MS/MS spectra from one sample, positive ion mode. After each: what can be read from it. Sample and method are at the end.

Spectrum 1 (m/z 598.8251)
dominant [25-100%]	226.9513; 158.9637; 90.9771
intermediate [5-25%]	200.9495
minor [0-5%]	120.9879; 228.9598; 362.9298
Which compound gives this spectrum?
Likely inorganic or metal-containing ion. This scan alone may not settle the call. Estimated probability 0.78. RT = 11.7 min

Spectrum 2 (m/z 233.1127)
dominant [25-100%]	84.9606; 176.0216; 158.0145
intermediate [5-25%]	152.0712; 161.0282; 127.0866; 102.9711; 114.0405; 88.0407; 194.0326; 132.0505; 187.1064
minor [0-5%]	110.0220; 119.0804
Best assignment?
By mass alone: 127.0866 C6H11N2O+. RT = 1.1 min

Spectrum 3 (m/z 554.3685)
dominant [25-100%]	554.3675 [precursor]
intermediate [5-25%]	536.3568 [C30H50NO7+ (loss of H2O)]; 552.3521; 236.1508; 537.3566; 290.1600 [C13H24NO6+]; 538.3762; 534.3443; 451.3071 [C26H43O6+]; 344.2057 [C17H30NO6+]; 454.2821 [C24H40NO7+]; 519.3524
minor [0-5%]	518.3491 [C30H48NO6+ (loss of 2 H2O)]; 495.2960 [C27H43O8+ (loss of C3H9N)]; 116.1073 [C6H14NO+]; 100.1127 [C6H14N+]; 234.1340 [C10H20NO5+]
Which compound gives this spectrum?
Best ion formula, uncertain: C30H52NO8+. Estimated probability 0.60. RT = 5.3 min

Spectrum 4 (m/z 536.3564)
dominant [25-100%]	518.3475 [C30H48NO6+ (loss of H2O)]; 536.3567 [precursor]; 519.3532
intermediate [5-25%]	520.3617; 184.0718; 384.2382 [C20H34NO6+]; 290.1643
Annotation?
Best ion formula, uncertain: C30H50NO7+. Estimated probability 0.69. RT = 5.5 min

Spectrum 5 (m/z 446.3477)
dominant [25-100%]	446.3477 [precursor]
intermediate [5-25%]	236.1497 [C10H22NO5+]
minor [0-5%]	144.1019 [C7H14NO2+]; 355.1872
Which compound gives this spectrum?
Ion C24H48NO6+, likely [M+H]+ of C24H47NO6; structure open. Estimated probability 0.72. RT = 6.1 min

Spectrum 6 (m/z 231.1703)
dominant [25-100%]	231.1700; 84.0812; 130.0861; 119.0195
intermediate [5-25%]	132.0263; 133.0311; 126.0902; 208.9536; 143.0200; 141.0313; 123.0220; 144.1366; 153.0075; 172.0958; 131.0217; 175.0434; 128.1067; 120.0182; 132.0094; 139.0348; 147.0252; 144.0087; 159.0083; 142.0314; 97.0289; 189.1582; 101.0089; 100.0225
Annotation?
Best ion formula, uncertain: C11H23N2O3+. RT = 0.7 min

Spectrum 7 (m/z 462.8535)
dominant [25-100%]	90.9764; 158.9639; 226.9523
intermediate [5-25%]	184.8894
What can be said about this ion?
Likely salt cluster ion: C4H8O10Cl2Na6K+. Estimated probability 0.87. RT = 11.4 min

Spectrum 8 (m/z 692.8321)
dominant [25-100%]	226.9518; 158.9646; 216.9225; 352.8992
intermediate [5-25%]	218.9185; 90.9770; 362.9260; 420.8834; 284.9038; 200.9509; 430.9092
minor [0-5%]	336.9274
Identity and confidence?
Likely inorganic or metal-containing ion. Estimated probability 0.80. RT = 11.8 min

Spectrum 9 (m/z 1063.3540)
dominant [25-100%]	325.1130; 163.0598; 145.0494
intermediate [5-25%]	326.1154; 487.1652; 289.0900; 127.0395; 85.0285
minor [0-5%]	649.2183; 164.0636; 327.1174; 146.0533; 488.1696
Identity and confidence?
By mass alone: 127.0395 C6H7O3+, 85.0285 C4H5O2+. RT = 3.2 min

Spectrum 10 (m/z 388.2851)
dominant [25-100%]	388.2843 [precursor]
intermediate [5-25%]	370.2775; 112.1119 [C7H14N+]; 326.2851 [C23H36N+ (loss of CH2O3)]; 138.1278 [C9H16N+]; 136.1130 [C9H14N+]
minor [0-5%]	120.0847
What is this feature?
The ion is C24H38NO3+. Estimated probability 0.98. RT = 4.5 min

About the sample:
The study covers: Ulva, Gracilaria, Asparagopsis, Halymenia
MS platform: maXis
Preparation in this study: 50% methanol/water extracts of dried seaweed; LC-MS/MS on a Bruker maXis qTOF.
Run details: material: seaweed thallus; extract: 50% methanol/water
Data set: Macroalgae samples from Kona, HI
